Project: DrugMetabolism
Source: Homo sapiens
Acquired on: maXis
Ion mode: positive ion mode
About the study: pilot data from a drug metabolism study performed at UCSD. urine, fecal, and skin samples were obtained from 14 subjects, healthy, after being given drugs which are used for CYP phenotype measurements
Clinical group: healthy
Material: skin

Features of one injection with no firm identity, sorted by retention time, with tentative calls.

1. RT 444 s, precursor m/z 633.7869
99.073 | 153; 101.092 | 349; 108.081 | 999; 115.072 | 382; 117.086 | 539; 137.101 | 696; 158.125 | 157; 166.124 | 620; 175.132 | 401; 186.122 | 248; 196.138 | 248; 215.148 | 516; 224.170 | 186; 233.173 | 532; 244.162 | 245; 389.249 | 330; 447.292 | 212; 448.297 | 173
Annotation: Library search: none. Formula: undetermined. Fragments with one fitting formula: 166.124 C10H16NO+, 108.081 C7H10N+.

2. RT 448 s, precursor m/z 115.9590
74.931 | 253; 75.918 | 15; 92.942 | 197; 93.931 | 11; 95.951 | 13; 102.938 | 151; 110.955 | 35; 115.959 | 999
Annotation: Likely inorganic or metal-containing ion. (p = 0.80)

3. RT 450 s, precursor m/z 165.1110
83.054 | 59; 107.055 | 18; 108.072 | 28; 121.086 | 39; 124.083 | 49 [C4H11N3Na+ (loss of C2H3N)]; 124.119 | 26; 125.080 | 35; 147.074 | 28; 148.085 | 173 [C6H11N3Na+ (loss of NH3)]; 154.846 | 25; 165.111 | 999 [C6H14N4Na+ (precursor)]
Annotation: Tentative composition C6H14N4Na+. The call may need more than this one scan. (p = 0.63)

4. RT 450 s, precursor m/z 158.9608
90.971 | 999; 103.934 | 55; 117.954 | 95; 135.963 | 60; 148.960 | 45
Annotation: Likely inorganic or metal-containing ion. A better scan would help confirm this. (p = 0.72)

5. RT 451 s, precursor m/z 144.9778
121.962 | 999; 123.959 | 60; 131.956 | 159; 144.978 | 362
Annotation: Likely inorganic or metal-containing ion. (p = 0.80)

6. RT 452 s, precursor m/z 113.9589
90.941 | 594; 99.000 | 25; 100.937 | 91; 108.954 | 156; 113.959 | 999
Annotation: Likely inorganic or metal-containing ion. A better scan would help confirm this. (p = 0.72)

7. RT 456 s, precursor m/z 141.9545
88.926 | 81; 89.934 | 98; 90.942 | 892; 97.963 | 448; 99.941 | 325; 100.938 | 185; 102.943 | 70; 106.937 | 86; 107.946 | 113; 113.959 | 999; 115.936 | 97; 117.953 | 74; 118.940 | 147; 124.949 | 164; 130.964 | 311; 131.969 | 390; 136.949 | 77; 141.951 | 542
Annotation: Likely inorganic or metal-containing ion. (p = 0.80)
